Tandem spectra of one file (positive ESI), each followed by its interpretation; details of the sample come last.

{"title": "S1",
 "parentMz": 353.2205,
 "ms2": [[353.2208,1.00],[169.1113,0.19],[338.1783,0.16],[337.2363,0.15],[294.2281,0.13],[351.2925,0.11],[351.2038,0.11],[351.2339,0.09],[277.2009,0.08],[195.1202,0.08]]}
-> Tentative composition C20H30N2NaO2+. This scan alone may not settle the call. tR 253 s.

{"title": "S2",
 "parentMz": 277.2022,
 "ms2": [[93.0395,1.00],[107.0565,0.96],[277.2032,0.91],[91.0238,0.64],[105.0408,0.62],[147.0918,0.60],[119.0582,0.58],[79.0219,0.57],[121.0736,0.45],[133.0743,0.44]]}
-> Fragments with one fitting formula: 147.0918 C9H11N2+. tR 250 s.

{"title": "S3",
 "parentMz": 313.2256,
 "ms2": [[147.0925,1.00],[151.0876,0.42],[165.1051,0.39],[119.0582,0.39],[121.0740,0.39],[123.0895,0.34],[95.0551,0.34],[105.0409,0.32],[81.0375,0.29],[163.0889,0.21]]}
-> Unknown. tR 238 s.

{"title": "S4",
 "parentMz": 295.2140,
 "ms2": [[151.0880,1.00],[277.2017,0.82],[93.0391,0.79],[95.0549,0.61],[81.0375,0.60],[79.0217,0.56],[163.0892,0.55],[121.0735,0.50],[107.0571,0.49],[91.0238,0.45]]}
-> Mass differences fit H2O to 277.2017. tR 252 s.

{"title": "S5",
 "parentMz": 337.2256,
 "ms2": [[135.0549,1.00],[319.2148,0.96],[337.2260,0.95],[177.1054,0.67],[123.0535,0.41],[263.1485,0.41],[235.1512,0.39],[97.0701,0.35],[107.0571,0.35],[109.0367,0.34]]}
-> Mass differences fit H2O to 319.2148. tR 258 s.

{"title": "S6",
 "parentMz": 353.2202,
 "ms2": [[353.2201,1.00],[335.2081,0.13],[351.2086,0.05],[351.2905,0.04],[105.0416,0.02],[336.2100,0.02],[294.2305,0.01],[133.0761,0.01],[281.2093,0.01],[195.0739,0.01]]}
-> Tentative composition C20H30N2NaO2+. This scan alone may not settle the call. Confidence 0.77. tR 244 s.
Annotated peaks: 353.2201 precursor; 335.2081 C20H28N2NaO+ (H2O lost); 133.0761 C8H9N2+; 105.0416 C4H6N2Na+

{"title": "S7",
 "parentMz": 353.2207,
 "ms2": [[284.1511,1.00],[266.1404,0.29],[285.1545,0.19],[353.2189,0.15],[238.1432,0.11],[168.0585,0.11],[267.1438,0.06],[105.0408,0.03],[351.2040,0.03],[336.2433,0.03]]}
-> Tentative composition C20H30N2NaO2+. This scan alone may not settle the call. Confidence 0.69. tR 231 s.
Annotated peaks: 353.2189 precursor; 284.1511 C15H21N2NaO2+•; 266.1404 C15H19N2NaO+•; 238.1432 C14H19N2Na+•

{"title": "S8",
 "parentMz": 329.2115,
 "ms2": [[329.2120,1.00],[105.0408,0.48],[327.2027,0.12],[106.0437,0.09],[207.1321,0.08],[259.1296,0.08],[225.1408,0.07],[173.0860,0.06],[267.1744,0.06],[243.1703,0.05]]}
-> Unknown. tR 219 s.

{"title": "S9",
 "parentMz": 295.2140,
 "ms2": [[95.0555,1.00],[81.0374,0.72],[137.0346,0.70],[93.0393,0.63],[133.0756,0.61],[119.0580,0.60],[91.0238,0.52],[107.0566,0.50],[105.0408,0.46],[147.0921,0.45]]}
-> Fragments with one fitting formula: 147.0921 C9H11N2+, 133.0756 C8H9N2+. tR 255 s.

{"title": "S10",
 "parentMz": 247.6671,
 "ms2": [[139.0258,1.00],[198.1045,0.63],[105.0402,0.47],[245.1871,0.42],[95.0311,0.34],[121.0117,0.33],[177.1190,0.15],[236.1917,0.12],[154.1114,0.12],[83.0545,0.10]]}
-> Not annotated. tR 223 s.

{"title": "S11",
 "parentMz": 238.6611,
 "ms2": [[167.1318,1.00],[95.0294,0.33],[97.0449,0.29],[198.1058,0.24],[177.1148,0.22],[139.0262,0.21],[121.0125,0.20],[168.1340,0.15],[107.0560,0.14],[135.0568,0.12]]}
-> No confident match or formula. tR 222 s.

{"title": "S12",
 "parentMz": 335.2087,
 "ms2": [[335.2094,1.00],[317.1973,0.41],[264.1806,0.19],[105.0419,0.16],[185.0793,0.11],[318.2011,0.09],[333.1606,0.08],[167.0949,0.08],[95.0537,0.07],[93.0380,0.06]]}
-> Mass differences fit H2O to 317.1973. tR 249 s.

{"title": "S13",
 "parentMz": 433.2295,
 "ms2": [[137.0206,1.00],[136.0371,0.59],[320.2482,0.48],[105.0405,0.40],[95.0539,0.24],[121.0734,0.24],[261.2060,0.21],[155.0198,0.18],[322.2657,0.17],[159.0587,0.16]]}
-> Unassigned. tR 260 s.

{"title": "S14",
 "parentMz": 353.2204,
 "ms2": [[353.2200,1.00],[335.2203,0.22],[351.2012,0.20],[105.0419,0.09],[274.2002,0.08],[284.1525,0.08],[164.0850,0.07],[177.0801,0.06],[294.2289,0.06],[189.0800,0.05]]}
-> Tentative composition C20H30N2NaO2+. This scan alone may not settle the call. tR 236 s.

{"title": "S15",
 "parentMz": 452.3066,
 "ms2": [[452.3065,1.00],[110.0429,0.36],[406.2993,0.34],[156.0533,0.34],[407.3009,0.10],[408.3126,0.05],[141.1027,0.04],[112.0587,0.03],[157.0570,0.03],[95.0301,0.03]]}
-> Mass differences fit CH2O2 to 406.2993. Fragments with one fitting formula: 141.1027 C7H13N2O+. tR 224 s.

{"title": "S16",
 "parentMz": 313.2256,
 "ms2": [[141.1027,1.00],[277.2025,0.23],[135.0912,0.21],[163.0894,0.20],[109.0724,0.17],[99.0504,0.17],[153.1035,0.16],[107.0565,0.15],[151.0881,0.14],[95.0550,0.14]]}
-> Fragments with one fitting formula: 141.1027 C7H13N2O+, 135.0912 C8H11N2+. tR 245 s.

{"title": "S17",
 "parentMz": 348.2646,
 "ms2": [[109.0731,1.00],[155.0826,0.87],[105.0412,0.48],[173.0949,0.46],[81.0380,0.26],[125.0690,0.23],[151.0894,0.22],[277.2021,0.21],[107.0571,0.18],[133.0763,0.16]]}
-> Fragments with one fitting formula: 133.0763 C8H9N2+. tR 231 s.

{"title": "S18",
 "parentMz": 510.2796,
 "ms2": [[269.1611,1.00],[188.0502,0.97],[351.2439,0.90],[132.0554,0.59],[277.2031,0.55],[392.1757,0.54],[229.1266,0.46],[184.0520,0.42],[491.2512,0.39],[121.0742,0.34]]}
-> Fragments with one fitting formula: 132.0554 C7H6N3+. tR 233 s.

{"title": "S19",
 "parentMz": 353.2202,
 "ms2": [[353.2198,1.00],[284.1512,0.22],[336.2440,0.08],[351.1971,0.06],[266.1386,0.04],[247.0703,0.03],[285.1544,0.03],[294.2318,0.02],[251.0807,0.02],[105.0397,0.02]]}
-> Tentative composition C20H30N2NaO2+. This scan alone may not settle the call. tR 229 s.

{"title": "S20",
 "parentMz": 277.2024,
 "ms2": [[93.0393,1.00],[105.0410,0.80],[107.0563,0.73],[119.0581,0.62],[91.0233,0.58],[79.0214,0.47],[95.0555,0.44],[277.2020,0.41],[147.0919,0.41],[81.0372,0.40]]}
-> Fragments with one fitting formula: 147.0919 C9H11N2+. tR 263 s.

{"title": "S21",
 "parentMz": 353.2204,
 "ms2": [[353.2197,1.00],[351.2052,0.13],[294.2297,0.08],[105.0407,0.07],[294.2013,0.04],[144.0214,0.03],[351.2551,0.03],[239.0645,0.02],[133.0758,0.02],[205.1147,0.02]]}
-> Tentative composition C20H30N2NaO2+. This scan alone may not settle the call. tR 239 s.

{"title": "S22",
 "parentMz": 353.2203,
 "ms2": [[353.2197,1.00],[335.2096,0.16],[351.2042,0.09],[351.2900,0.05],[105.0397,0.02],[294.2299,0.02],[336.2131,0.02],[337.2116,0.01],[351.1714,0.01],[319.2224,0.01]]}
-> Tentative composition C20H30N2NaO2+. This scan alone may not settle the call. tR 246 s.

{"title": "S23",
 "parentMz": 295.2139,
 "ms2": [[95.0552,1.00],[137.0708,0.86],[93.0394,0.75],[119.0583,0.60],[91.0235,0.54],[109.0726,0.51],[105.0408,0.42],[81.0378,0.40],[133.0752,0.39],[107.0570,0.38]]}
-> Fragments with one fitting formula: 133.0752 C8H9N2+. tR 262 s.

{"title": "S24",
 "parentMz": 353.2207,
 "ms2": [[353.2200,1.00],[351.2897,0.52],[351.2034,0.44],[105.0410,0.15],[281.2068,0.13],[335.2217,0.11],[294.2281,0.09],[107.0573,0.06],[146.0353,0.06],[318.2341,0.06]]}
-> Tentative composition C20H30N2NaO2+. This scan alone may not settle the call. tR 241 s.

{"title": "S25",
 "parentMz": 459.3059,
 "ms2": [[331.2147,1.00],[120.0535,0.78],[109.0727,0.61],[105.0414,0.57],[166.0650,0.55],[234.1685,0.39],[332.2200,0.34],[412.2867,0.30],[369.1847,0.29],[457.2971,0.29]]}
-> No confident match or formula. tR 245 s.

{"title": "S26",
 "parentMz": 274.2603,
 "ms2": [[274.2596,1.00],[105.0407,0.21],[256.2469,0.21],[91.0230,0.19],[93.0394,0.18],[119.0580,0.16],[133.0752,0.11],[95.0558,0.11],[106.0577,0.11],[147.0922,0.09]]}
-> Unknown. tR 254 s.

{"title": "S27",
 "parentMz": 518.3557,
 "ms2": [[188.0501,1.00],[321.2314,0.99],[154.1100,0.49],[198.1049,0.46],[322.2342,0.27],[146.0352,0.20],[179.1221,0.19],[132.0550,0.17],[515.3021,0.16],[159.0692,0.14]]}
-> Fragments with one fitting formula: 132.0550 C7H6N3+. tR 236 s.

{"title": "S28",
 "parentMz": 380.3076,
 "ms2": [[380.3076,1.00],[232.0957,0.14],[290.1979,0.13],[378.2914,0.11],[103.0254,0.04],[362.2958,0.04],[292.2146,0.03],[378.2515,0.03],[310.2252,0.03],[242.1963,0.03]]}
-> Mass differences fit H2O to 362.2958. tR 238 s.

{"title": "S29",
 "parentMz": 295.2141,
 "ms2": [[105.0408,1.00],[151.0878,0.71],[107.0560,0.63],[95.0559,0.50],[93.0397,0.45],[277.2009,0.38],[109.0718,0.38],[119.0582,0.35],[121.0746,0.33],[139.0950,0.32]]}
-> Not annotated. tR 230 s.

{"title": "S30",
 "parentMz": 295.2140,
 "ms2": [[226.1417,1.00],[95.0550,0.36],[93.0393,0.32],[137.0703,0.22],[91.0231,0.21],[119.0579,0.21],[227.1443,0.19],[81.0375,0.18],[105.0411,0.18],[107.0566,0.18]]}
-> Unassigned. tR 263 s.

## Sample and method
Organism or sample type: Chlorophyllum rachodes
Mass spectrometer: impact HD
Study design: Wild mushroom fruiting bodies collected at a regional mushroom festival were profiled by untargeted LC-MS/MS to catalogue their metabolites. Samples are many different species with no treatment groups; blanks and QC runs are included.
Sample: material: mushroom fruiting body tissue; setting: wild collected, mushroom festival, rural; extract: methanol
Data set: Mount Pisgah Mushrooms 2019 Samples
Keywords: Mushrooms, Mount Pisgah
